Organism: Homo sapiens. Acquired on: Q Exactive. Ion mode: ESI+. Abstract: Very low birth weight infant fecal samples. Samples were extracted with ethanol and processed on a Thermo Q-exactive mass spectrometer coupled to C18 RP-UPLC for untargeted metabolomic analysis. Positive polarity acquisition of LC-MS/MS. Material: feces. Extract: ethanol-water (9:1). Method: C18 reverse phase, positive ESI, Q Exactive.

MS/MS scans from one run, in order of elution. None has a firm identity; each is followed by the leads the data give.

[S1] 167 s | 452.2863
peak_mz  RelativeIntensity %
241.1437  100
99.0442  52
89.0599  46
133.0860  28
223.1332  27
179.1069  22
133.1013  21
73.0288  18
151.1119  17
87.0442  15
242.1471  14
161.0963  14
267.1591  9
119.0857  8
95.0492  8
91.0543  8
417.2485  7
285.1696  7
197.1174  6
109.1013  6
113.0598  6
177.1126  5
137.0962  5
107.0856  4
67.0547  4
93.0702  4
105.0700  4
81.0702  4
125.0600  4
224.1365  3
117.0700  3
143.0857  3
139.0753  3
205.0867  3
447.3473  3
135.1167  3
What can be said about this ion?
By mass alone: 119.0857 C9H11+, 109.1013 C8H13+, 91.0543 C7H7+, 89.0599 C4H9O2+, 87.0442 C4H7O2+, 73.0288 C3H5O2+.

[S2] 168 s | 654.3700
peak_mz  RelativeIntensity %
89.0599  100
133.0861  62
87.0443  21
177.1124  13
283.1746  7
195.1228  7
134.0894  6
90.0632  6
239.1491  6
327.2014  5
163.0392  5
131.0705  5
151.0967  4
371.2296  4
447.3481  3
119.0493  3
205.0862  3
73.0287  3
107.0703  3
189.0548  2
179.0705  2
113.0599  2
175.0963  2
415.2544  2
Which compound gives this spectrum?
By mass alone: 89.0599 C4H9O2+, 87.0443 C4H7O2+. Candidate ion formulas, none certain: C30H56NO14+ (92% of fragment height).

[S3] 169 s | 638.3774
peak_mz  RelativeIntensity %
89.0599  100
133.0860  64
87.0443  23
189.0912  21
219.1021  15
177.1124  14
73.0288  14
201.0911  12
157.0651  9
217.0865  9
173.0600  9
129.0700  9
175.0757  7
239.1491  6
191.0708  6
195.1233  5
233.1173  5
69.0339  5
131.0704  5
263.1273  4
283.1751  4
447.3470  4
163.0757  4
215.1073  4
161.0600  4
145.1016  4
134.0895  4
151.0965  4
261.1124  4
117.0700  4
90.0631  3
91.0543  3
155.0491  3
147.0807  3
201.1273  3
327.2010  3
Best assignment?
By mass alone: 129.0700 C10H9+, 89.0599 C4H9O2+, 87.0443 C4H7O2+, 73.0288 C3H5O2+.

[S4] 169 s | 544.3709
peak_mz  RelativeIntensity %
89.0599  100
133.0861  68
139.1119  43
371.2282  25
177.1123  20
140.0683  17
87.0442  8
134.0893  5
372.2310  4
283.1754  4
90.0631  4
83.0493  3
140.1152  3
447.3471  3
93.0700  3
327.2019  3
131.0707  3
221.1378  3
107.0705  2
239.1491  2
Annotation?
Ion C25H54NO11+, likely [M+NH4]+ of C25H50O11; structure open. Confidence 0.77.
Peak assignments: m/z 87.0442 C4H7O2+; m/z 89.0599 C4H9O2+; m/z 139.1119 C9H15O+; m/z 371.2282 C16H35O9+

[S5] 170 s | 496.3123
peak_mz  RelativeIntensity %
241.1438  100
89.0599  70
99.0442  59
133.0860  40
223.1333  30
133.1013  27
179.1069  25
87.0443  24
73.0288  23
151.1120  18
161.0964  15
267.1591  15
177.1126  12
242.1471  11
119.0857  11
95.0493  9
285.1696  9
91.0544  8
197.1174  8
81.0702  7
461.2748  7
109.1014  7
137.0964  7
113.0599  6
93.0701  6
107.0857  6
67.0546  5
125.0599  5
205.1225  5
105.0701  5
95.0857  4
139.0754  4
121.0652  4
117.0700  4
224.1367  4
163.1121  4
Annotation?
By mass alone: 119.0857 C9H11+, 109.1014 C8H13+, 107.0857 C8H11+, 93.0701 C7H9+, 91.0544 C7H7+, 89.0599 C4H9O2+, 87.0443 C4H7O2+, 81.0702 C6H9+, 73.0288 C3H5O2+, 67.0546 C5H7+. Candidate ion formulas, none certain: C23H46NO10+ (93% of fragment height).

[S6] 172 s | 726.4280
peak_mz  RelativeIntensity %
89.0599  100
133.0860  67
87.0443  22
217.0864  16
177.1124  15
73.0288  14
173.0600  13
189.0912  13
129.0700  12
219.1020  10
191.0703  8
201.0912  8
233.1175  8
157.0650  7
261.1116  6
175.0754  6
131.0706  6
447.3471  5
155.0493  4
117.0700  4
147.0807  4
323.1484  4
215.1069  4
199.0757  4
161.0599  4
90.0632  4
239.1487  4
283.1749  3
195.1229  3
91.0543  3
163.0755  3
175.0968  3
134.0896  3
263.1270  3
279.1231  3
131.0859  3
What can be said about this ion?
By mass alone: 129.0700 C10H9+, 89.0599 C4H9O2+, 87.0443 C4H7O2+, 73.0288 C3H5O2+. Candidate ion formulas, none certain: C34H64NO15+ (97% of fragment height).

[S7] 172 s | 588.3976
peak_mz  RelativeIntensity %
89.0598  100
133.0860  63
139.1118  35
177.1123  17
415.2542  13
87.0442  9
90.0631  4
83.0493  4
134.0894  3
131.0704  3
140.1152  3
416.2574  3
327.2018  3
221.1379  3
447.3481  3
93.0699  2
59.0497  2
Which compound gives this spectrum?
Ion C27H58NO12+, likely [M+NH4]+ of C27H54O12; structure open. Confidence 0.86.
Peak assignments: m/z 87.0442 C4H7O2+; m/z 89.0598 C4H9O2+; m/z 139.1118 C9H15O+; m/z 415.2542 C18H39O10+
Possible structures for C27H54O12 [M+NH4]+ (probability): CC(C)OCCOCCOCCOCCOCCOCCOCCOCCOCCOCC(=O)OC(C)(C)C: 0.18; not listed: 0.82

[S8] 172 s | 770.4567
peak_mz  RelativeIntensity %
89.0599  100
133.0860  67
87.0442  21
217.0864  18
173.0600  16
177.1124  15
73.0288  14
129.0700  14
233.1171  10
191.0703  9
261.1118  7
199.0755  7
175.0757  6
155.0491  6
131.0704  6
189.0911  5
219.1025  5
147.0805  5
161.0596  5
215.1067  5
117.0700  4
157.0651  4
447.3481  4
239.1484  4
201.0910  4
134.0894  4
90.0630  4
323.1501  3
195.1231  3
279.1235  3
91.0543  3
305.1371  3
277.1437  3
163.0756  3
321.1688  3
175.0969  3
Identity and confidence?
By mass alone: 129.0700 C10H9+, 89.0599 C4H9O2+, 87.0442 C4H7O2+, 73.0288 C3H5O2+.

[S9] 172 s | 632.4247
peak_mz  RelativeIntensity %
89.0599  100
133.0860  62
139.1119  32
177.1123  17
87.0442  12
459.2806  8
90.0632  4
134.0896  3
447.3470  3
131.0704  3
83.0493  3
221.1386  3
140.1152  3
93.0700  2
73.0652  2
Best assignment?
Ion C29H62NO13+, likely [M+NH4]+ of C29H58O13; structure open. Confidence 0.86.
Peak assignments: m/z 87.0442 C4H7O2+; m/z 89.0599 C4H9O2+; m/z 139.1119 C9H15O+; m/z 459.2806 C20H43O11+
Possible structures for C29H58O13 [M+NH4]+ (probability): C=CCOCCOCCOCCOCCOCCOCCOCCOCCOCCOCCOCCOCCOCC: 0.22; not listed: 0.78

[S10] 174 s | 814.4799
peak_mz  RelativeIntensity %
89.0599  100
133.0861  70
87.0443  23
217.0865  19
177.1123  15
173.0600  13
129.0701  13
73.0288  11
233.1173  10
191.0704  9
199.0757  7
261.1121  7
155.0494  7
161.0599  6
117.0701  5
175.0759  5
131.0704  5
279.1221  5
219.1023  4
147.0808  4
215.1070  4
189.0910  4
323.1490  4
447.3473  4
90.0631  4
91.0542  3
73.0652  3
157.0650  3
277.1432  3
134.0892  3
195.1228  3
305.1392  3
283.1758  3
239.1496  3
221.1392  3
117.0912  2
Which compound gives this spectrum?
By mass alone: 129.0701 C10H9+, 117.0701 C9H9+, 89.0599 C4H9O2+, 87.0443 C4H7O2+, 73.0288 C3H5O2+.

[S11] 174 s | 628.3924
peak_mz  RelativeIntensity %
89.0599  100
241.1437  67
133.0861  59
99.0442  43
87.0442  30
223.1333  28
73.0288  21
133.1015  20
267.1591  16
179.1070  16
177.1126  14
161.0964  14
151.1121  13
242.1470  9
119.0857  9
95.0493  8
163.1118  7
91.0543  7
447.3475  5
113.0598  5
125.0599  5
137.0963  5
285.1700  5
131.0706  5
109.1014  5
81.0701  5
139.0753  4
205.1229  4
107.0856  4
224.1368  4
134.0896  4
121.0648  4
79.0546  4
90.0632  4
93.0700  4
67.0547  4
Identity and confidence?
By mass alone: 119.0857 C9H11+, 91.0543 C7H7+, 89.0599 C4H9O2+, 87.0442 C4H7O2+, 73.0288 C3H5O2+.

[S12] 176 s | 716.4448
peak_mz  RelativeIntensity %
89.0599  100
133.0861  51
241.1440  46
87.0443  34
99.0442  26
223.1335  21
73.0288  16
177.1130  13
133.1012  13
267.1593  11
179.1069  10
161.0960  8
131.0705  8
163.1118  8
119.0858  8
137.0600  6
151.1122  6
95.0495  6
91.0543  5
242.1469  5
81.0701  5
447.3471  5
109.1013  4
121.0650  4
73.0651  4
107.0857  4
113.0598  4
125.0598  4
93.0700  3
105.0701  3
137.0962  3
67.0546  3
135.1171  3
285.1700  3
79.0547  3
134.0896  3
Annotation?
By mass alone: 119.0858 C9H11+, 91.0543 C7H7+, 89.0599 C4H9O2+, 87.0443 C4H7O2+, 73.0288 C3H5O2+. Candidate ion formulas, none certain: C33H66NO15+ (97% of fragment height).

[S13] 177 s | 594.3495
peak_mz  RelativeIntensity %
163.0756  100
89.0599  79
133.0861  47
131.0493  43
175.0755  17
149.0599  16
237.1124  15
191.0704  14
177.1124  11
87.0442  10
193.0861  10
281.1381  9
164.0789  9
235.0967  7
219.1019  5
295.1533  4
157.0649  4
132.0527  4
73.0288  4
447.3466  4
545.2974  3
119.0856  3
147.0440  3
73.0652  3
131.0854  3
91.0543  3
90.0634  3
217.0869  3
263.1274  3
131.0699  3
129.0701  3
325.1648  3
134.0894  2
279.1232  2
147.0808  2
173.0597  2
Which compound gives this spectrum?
By mass alone: 89.0599 C4H9O2+, 87.0442 C4H7O2+.

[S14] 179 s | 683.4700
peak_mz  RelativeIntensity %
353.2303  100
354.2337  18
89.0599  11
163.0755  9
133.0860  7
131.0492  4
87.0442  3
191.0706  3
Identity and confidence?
Best ion formula, uncertain: C36H68NaO10+. Confidence 0.54.
Peak assignments: m/z 163.0755 C10H11O2+

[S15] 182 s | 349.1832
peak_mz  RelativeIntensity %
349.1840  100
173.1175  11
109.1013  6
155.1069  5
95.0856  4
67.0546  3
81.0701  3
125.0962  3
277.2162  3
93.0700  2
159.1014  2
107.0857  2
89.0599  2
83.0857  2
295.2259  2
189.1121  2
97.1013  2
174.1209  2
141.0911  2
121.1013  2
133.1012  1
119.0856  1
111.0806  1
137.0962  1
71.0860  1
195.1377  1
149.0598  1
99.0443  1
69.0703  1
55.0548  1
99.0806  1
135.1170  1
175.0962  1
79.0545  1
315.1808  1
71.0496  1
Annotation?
Tentatively heptaethylene glycol, OCCOCCOCCOCCOCCOCCOCCO (C14H30O8, [M+Na]+). This ion alone may not settle the call. Confidence 0.50.
Peak assignments: m/z 55.0548 C4H7+; m/z 67.0546 C5H7+; m/z 69.0703 C5H9+; m/z 71.0496 C4H7O+; m/z 71.0860 C5H11+; m/z 79.0545 C6H7+; m/z 81.0701 C6H9+; m/z 83.0857 C6H11+; m/z 89.0599 C4H9O2+; m/z 93.0700 C7H9+; m/z 95.0856 C7H11+; m/z 97.1013 C7H13+; m/z 99.0443 C5H7O2+; m/z 99.0806 C6H11O+; m/z 107.0857 C8H11+; m/z 109.1013 C8H13+; m/z 111.0806 C7H11O+; m/z 119.0856 C9H11+; m/z 121.1013 C9H13+; m/z 125.0962 C8H13O+; m/z 135.1170 C10H15+; m/z 137.0962 C9H13O+; m/z 141.0911 C8H13O2+; m/z 149.0598 C9H9O2+; m/z 155.1069 C9H15O2+; m/z 159.1014 C8H15O3+; m/z 173.1175 C9H17O3+; m/z 175.0962 C8H15O4+; m/z 189.1121 C9H17O4+; m/z 195.1377 C12H19O2+; m/z 349.1840 C14H30NaO8+ precursor

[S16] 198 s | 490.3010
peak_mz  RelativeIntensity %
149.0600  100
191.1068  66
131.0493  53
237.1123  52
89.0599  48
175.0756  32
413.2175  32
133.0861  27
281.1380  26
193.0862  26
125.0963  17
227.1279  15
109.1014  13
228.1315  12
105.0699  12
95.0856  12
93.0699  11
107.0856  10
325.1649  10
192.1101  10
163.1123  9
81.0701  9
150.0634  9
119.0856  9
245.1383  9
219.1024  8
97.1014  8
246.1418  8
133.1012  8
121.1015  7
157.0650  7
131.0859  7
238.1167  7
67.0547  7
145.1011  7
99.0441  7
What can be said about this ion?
By mass alone: 163.1123 C11H15O+, 145.1011 C11H13+, 131.0859 C10H11+, 121.1015 C9H13+, 119.0856 C9H11+, 109.1014 C8H13+, 107.0856 C8H11+, 105.0699 C8H9+, 97.1014 C7H13+, 95.0856 C7H11+, 93.0699 C7H9+, 89.0599 C4H9O2+, 81.0701 C6H9+, 67.0547 C5H7+.
